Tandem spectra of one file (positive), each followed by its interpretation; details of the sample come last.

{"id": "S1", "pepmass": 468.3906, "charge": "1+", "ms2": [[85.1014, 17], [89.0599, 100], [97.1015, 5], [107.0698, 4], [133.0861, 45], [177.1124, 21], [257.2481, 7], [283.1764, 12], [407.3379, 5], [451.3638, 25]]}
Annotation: Likely formula C24H50O7 ([M+NH4]+, ion C24H54NO7+). Class: Organooxygen compounds. Retention 5.8 min.
Chance of each structure for C24H50O7 [M+NH4]+: Hexaethylene glycol monododecyl ether, CCCCCCCCCCCCOCCOCCOCCOCCOCCOCCO: 0.38; CCCCCCCCCCC(C)OCCOCCOCCOCCOCCOCCO (in silico): 0.05; not listed: 0.57
Fragment ions: 451.3638: C24H51O7+ loss of NH3; 407.3379: C22H47O6+ loss of C2H7NO; 283.1764: C12H27O7+; 257.2481: C16H33O2+; 107.0698: C4H11O3+; 97.1015: C7H13+; 85.1014: C6H13+

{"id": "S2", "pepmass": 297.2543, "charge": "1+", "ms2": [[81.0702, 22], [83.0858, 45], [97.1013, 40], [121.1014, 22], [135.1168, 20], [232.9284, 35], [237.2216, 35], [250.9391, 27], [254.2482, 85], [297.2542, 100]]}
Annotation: Precursor loses HNCO to 254.2482. Fragments with one fitting formula: 135.1168 C10H15+, 121.1014 C9H13+, 97.1013 C7H13+, 83.0858 C6H11+, 81.0702 C6H9+. Formula candidates: C17H33N2O2+ (88% of fragment height). Retention 5.8 min.

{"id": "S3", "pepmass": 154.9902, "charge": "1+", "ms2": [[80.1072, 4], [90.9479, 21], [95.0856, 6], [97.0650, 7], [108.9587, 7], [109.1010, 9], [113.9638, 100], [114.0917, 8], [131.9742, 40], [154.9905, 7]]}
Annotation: Probably not a sample metabolite as such: iron adduct ion, FeC4H7N2O+. Retention 6.0 min.

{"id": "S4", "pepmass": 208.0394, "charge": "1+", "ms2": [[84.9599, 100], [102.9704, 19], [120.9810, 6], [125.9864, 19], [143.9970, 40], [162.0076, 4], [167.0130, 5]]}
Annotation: Probably not a sample metabolite as such: calcium adduct ion, CaC7H10N3O2+. Retention 6.1 min.

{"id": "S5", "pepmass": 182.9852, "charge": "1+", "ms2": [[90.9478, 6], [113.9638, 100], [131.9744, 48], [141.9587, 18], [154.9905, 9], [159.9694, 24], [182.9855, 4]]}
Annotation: Reads as inorganic or metal-containing ion. Retention 6.1 min.

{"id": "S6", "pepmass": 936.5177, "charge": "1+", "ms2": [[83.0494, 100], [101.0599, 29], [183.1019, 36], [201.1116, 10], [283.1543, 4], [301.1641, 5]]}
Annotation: Fragments with one fitting formula: 101.0599 C5H9O2+, 83.0494 C5H7O+. Retention 6.2 min.

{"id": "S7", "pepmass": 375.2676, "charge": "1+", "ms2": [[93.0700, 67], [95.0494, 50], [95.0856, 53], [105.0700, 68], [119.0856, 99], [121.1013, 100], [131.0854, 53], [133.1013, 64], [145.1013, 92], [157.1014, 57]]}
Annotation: Best ion formula, uncertain: C27H35O+. Retention 6.2 min.
Chance of each structure: 3-hydroxy-10'-apo-alpha-carotenal, CC(C=CC=O)=CC=CC=C(C)C=CC=C(C)C=CC1C(C)=CC(O)CC1(C)C as [M+H-H2O]+: 0.13; CC(C=CC=O)=CC=CC=C(C)C=CC=C(C)C=CC1C(C)=CC=CC1(C)C as [M+H]+ (in silico): 0.09; not listed: 0.78
Fragment ions: 157.1014: C12H13+; 145.1013: C11H13+; 133.1013: C10H13+; 131.0854: C10H11+; 121.1013: C9H13+; 119.0856: C9H11+; 105.0700: C8H9+; 95.0856: C7H11+; 95.0494: C6H7O+; 93.0700: C7H9+

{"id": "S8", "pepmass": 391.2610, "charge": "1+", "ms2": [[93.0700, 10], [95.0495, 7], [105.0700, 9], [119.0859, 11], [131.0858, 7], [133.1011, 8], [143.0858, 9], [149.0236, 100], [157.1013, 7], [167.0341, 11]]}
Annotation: Best ion formula, uncertain: C22H40KO3+. This ion alone may not settle the call. Retention 6.3 min.

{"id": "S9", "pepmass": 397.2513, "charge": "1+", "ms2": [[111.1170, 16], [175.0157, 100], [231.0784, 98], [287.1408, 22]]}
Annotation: Best ion formula, uncertain: C27H34NaO+. This ion alone may not settle the call. Retention 6.3 min.
Fragment ions: 287.1408: C19H20NaO+; 231.0784: C15H12NaO+; 111.1170: C8H15+

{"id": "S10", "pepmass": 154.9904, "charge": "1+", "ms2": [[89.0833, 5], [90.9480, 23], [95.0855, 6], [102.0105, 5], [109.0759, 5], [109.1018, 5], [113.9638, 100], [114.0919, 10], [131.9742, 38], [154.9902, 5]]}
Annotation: Probably not a sample metabolite as such: iron adduct ion, FeC4H7N2O+. Retention 6.6 min.

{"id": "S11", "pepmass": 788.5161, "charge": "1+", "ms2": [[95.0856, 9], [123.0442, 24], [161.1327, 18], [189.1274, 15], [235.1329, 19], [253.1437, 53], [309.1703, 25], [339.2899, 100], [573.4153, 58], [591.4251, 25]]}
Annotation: Fragments with one fitting formula: 161.1327 C12H17+, 123.0442 C7H7O2+, 95.0856 C7H11+. Retention 6.6 min.

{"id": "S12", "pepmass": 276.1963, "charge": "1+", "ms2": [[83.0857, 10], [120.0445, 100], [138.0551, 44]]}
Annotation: [M+H]+ of C17H25NO2; best candidate, uncertain: Menthyl anthranilate, CC1CCC(C(C)C)C(OC(=O)c2ccccc2N)C1. Class: Prenol lipids. Retention 6.7 min.
Chance of each structure for C17H25NO2 [M+H]+: Menthyl anthranilate, CC1CCC(C(C)C)C(OC(=O)c2ccccc2N)C1: 0.69; Citronellyl anthranilate, CC(C)=CCCC(C)CCOC(=O)c1ccccc1N: 0.15; not listed: 0.16
Fragment ions: 138.0551: C7H8NO2+; 120.0445: C7H6NO+; 83.0857: C6H11+

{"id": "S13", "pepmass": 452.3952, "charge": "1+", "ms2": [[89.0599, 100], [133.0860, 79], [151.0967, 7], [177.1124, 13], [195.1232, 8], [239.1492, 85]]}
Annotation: Likely CCCCCCCCCCCCCCOCCOCCOCCOCCOCCO or a close isomer (C24H50O6, [M+NH4]+). Class: Organooxygen compounds. Retention 6.7 min.
Chance of each structure for C24H50O6 [M+NH4]+: CCCCCCCCCCCCCCOCCOCCOCCOCCOCCO: 0.74; not listed: 0.26
Fragment ions: 239.1492: C10H23O6+; 195.1232: C8H19O5+; 151.0967: C6H15O4+

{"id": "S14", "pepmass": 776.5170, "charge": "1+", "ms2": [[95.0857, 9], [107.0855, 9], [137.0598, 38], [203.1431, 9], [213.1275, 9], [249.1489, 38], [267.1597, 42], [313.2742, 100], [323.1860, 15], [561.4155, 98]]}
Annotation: Fragments with one fitting formula: 107.0855 C8H11+, 95.0857 C7H11+. Retention 6.8 min.

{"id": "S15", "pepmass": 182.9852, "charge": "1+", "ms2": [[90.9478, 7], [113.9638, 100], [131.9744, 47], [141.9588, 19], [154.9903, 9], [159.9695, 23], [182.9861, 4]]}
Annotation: Reads as inorganic or metal-containing ion. Retention 6.8 min.

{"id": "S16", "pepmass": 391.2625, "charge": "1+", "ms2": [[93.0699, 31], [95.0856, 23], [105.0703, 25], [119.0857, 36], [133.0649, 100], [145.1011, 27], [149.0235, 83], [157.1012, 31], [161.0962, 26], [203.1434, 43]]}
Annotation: Best ion formula, uncertain: C27H35O2+. Retention 6.8 min.
Chance of each structure for C27H34O2 [M+H]+: CC(C=CC=O)=CC=CC=C(C)C=CC=C(C)C=CC1=C(C)C(=O)CCC1(C)C (in silico): 0.21; not listed: 0.79
Fragment ions: 203.1434: C14H19O+; 161.0962: C11H13O+; 157.1012: C12H13+; 145.1011: C11H13+; 133.0649: C9H9O+; 119.0857: C9H11+; 105.0703: C8H9+; 95.0856: C7H11+; 93.0699: C7H9+

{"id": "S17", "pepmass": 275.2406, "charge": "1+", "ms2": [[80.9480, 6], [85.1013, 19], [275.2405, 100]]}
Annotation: Likely formula C16H34OS ([M+H]+, ion C16H35OS+). A better scan would help confirm this. Retention 6.9 min.
Chance of each structure for C16H34OS [M+H]+: 1-octylsulfinyloctane, CCCCCCCCS(=O)CCCCCCCC: 0.27; 1-sulfanylhexadecan-2-ol, CCCCCCCCCCCCCCC(O)CS: 0.03; not listed: 0.70
Fragment ions: 275.2405: C16H35OS+ precursor; 85.1013: C6H13+

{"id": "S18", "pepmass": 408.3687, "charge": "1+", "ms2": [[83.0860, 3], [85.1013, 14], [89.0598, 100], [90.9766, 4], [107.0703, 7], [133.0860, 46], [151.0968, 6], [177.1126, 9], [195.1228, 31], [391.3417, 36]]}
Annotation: [M+NH4]+ of C22H46O5; a weak lead is 2-[2-[2-(2-tetradecoxyethoxy)ethoxy]ethoxy]ethanol, CCCCCCCCCCCCCCOCCOCCOCCOCCO or something close to it. Class: Organooxygen compounds. Retention 6.9 min.
Chance of each structure for C22H46O5 [M+NH4]+: 2-[2-[2-(2-tetradecoxyethoxy)ethoxy]ethoxy]ethanol, CCCCCCCCCCCCCCOCCOCCOCCOCCO: 0.68; not listed: 0.32
Fragment ions: 391.3417: C22H47O5+ loss of NH3; 195.1228: C8H19O5+; 151.0968: C6H15O4+; 107.0703: C4H11O3+; 85.1013: C6H13+

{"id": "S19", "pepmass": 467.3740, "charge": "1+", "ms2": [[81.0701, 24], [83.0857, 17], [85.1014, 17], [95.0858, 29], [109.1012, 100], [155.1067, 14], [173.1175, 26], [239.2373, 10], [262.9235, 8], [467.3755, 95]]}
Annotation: Best ion formula, uncertain: C28H51O5+. Retention 7.0 min.
Fragment ions: 467.3755: C28H51O5+ precursor; 239.2373: C16H31O+; 173.1175: C9H17O3+; 155.1067: C9H15O2+; 109.1012: C8H13+; 95.0858: C7H11+; 85.1014: C6H13+; 83.0857: C6H11+; 81.0701: C6H9+

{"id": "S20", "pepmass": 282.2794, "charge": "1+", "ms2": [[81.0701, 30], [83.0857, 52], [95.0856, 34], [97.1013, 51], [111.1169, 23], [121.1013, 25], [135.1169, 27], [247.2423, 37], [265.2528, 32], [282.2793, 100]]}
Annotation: A weak lead: FA 18:1 amide, C18H35NO, [M+H]+. Retention 7.0 min.
Fragment ions: 282.2793: C18H36NO+ precursor; 265.2528: C18H33O+ loss of NH3; 247.2423: C18H31+ loss of H2O + NH3; 135.1169: C10H15+; 121.1013: C9H13+; 111.1169: C8H15+; 97.1013: C7H13+; 95.0856: C7H11+; 83.0857: C6H11+; 81.0701: C6H9+

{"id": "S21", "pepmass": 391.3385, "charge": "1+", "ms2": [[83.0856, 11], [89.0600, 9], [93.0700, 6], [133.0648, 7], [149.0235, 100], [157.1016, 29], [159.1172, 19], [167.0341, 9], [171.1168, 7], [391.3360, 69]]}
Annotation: Fragments with one fitting formula: 171.1168 C13H15+, 159.1172 C12H15+, 157.1016 C12H13+, 93.0700 C7H9+, 89.0600 C4H9O2+, 83.0856 C6H11+. Retention 7.0 min.

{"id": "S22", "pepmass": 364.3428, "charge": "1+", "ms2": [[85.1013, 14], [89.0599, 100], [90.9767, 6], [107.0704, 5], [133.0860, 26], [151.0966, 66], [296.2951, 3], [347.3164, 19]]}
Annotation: [M+NH4]+ of C20H42O4; a weak lead is 2-[2-(2-tetradecoxyethoxy)ethoxy]ethanol, CCCCCCCCCCCCCCOCCOCCOCCO or something close to it. Class: Organooxygen compounds. Retention 7.0 min.
Chance of each structure for C20H42O4 [M+NH4]+: 2-[2-(2-tetradecoxyethoxy)ethoxy]ethanol, CCCCCCCCCCCCCCOCCOCCOCCO: 0.61; not listed: 0.39
Fragment ions: 347.3164: C20H43O4+ loss of NH3; 151.0966: C6H15O4+; 107.0704: C4H11O3+; 85.1013: C6H13+

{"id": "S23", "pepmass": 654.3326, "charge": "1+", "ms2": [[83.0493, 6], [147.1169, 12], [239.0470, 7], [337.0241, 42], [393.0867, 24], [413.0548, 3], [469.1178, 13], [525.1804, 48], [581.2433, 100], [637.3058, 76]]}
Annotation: [M+NH4]+ of C33H50O8P2; best candidate, uncertain: CC(C)(C)c1ccc(OP2(=O)OCC3(CO2)COP(=O)(Oc2ccc(C(C)(C)C)cc2C(C)(C)C)OC3)c(C(C)(C)C)c1. Class: Organic phosphoric acids and derivatives. Retention 7.3 min.
Chance of each structure for C33H50O8P2 [M+NH4]+: CC(C)(C)c1ccc(OP2(=O)OCC3(CO2)COP(=O)(Oc2ccc(C(C)(C)C)cc2C(C)(C)C)OC3)c(C(C)(C)C)c1: 0.66; not listed: 0.34
Fragment ions: 637.3058: C33H51O8P2+ loss of NH3; 581.2433: C29H43O8P2+ loss of C4H11N; 525.1804: C25H35O8P2+; 469.1178: C21H27O8P2+; 393.0867: C15H23O8P2+; 337.0241: C11H15O8P2+; 239.0470: C11H12O4P+; 147.1169: C11H15+; 83.0493: C5H7O+

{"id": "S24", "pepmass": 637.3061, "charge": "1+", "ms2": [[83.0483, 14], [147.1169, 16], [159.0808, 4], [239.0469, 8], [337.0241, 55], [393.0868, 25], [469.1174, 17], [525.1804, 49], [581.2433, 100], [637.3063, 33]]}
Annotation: [M+H]+ of C33H50O8P2; best candidate, uncertain: CC(C)(C)c1ccc(OP2(=O)OCC3(CO2)COP(=O)(Oc2ccc(C(C)(C)C)cc2C(C)(C)C)OC3)c(C(C)(C)C)c1. Class: Organic phosphoric acids and derivatives. Retention 7.3 min.
Chance of each structure for C33H50O8P2 [M+H]+: CC(C)(C)c1ccc(OP2(=O)OCC3(CO2)COP(=O)(Oc2ccc(C(C)(C)C)cc2C(C)(C)C)OC3)c(C(C)(C)C)c1: 0.65; not listed: 0.35
Fragment ions: 637.3063: C33H51O8P2+ precursor; 581.2433: C29H43O8P2+ loss of C4H8; 525.1804: C25H35O8P2+; 469.1174: C21H27O8P2+; 393.0868: C15H23O8P2+; 337.0241: C11H15O8P2+; 239.0469: C11H12O4P+; 147.1169: C11H15+; 83.0483: C5H7O+

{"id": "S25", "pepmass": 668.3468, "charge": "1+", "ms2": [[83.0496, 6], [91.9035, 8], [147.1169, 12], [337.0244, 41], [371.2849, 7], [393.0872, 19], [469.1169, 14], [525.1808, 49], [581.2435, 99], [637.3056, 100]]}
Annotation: Precursor loses CH5N to 637.3056. Fragments with one fitting formula: 147.1169 C11H15+, 83.0496 C5H7O+. Retention 7.3 min.

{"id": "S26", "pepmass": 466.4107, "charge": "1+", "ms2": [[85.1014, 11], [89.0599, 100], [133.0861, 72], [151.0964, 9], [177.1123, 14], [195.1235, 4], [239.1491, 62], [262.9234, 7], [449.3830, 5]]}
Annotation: [M+NH4]+ of C25H52O6; a weak lead is CCCCCCCCCCCCCCCOCCOCCOCCOCCOCCO or something close to it. Class: Organooxygen compounds. Retention 7.4 min.
Chance of each structure for C25H52O6 [M+NH4]+: CCCCCCCCCCCCCCCOCCOCCOCCOCCOCCO: 0.52; not listed: 0.48
Fragment ions: 449.3830: C25H53O6+ loss of NH3; 239.1491: C10H23O6+; 151.0964: C6H15O4+; 85.1014: C6H13+

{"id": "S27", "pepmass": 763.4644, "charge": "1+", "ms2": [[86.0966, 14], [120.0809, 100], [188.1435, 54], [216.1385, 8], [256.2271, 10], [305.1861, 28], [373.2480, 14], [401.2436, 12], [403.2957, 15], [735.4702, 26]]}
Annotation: Likely formula C43H62N4O8 ([M+H]+, ion C43H63N4O8+). Class: Peptidomimetics. Retention 7.5 min.
Fragment ions: 735.4702: C42H63N4O7+ loss of CO; 403.2957: C24H39N2O3+; 401.2436: C23H33N2O4+; 373.2480: C22H33N2O3+; 305.1861: C17H25N2O3+; 256.2271: C15H30NO2+; 216.1385: C14H18NO+; 188.1435: C13H18N+; 120.0809: C8H10N+; 86.0966: C5H12N+

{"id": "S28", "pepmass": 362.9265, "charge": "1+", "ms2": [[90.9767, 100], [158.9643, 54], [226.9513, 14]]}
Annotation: Probably not a sample metabolite as such: salt cluster ion, C5H5O10Na6+. Retention 7.5 min.

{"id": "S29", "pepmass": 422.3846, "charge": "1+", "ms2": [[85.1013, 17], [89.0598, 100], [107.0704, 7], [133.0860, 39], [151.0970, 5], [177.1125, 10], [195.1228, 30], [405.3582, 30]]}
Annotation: [M+NH4]+ of C23H48O5; a weak lead is 2-[2-[2-(2-pentadecoxyethoxy)ethoxy]ethoxy]ethanol, CCCCCCCCCCCCCCCOCCOCCOCCOCCO or something close to it. Class: Organooxygen compounds. Retention 7.6 min.
Chance of each structure for C23H48O5 [M+NH4]+: 2-[2-[2-(2-pentadecoxyethoxy)ethoxy]ethoxy]ethanol, CCCCCCCCCCCCCCCOCCOCCOCCOCCO: 0.55; not listed: 0.45
Fragment ions: 405.3582: C23H49O5+ loss of NH3; 195.1228: C8H19O5+; 151.0970: C6H15O4+; 107.0704: C4H11O3+; 85.1013: C6H13+

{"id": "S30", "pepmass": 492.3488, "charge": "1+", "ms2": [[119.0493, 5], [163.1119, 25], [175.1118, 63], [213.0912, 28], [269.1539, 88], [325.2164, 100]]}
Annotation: Likely formula C32H42O3 ([M+NH4]+, ion C32H46NO3+). Retention 7.6 min.
Chance of each structure for C32H42O3 [M+NH4]+: 1-[1,1-bis(4-butoxyphenyl)ethyl]-4-butoxybenzene, CCCCOc1ccc(C(C)(c2ccc(OCCCC)cc2)c2ccc(OCCCC)cc2)cc1: 0.07; CC(C)(C)c1ccc(O)c(Cc2cc(C(C)(C)C)cc(Cc3cc(C(C)(C)C)ccc3O)c2O)c1: 0.05; not listed: 0.88
Fragment ions: 325.2164: C22H29O2+; 269.1539: C18H21O2+; 213.0912: C14H13O2+; 175.1118: C12H15O+; 163.1119: C11H15O+; 119.0493: C8H7O+

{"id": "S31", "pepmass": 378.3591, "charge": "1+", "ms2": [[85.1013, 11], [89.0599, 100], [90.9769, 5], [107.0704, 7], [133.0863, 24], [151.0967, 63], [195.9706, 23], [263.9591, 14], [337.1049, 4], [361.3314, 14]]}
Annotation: [M+NH4]+ of C21H44O4; a weak lead is 2-[2-(2-pentadecoxyethoxy)ethoxy]ethanol, CCCCCCCCCCCCCCCOCCOCCOCCO or something close to it. Class: Organooxygen compounds. Retention 7.6 min.
Chance of each structure for C21H44O4 [M+NH4]+: 2-[2-(2-pentadecoxyethoxy)ethoxy]ethanol, CCCCCCCCCCCCCCCOCCOCCOCCO: 0.55; not listed: 0.45
Fragment ions: 361.3314: C21H45O4+ loss of NH3; 151.0967: C6H15O4+; 107.0704: C4H11O3+; 85.1013: C6H13+

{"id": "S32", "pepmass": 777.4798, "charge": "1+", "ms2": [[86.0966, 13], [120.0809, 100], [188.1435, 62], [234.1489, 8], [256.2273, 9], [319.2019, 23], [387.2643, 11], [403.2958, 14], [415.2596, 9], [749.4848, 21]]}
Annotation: Likely formula C44H64N4O8 ([M+H]+, ion C44H65N4O8+). Class: Peptidomimetics. Retention 7.7 min.
Fragment ions: 749.4848: C43H65N4O7+ loss of CO; 415.2596: C24H35N2O4+; 403.2958: C24H39N2O3+; 387.2643: C23H35N2O3+; 319.2019: C18H27N2O3+; 256.2273: C15H30NO2+; 234.1489: C14H20NO2+; 188.1435: C13H18N+; 120.0809: C8H10N+; 86.0966: C5H12N+

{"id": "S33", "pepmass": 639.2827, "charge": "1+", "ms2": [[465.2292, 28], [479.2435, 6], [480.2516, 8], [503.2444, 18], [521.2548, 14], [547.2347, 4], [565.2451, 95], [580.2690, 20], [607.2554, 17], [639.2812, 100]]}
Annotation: Best ion formula, uncertain: C36H39N4O7+. Retention 7.8 min.
Fragment ions: 639.2812: C36H39N4O7+ precursor; 607.2554: C35H35N4O6+ loss of CH4O; 565.2451: C33H33N4O5+ loss of C3H6O2; 547.2347: C33H31N4O4+ loss of C3H8O3

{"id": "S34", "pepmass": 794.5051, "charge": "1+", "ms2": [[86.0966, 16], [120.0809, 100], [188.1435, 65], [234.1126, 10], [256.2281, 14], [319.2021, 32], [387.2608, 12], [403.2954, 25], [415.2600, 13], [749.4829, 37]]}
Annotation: Likely formula C44H64N4O8 ([M+NH4]+, ion C44H68N5O8+). Retention 7.8 min.
Fragment ions: 749.4829: C43H65N4O7+ loss of CH3NO; 415.2600: C24H35N2O4+; 403.2954: C24H39N2O3+; 387.2608: C18H35N4O5+; 319.2021: C18H27N2O3+; 256.2281: C15H30NO2+; 234.1126: C13H16NO3+; 188.1435: C13H18N+; 120.0809: C8H10N+; 86.0966: C5H12N+

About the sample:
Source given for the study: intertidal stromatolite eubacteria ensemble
Acquired on: Q Exactive
Preparation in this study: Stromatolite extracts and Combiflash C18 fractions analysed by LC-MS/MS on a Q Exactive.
Sample metadata: setting: intertidal pool
Data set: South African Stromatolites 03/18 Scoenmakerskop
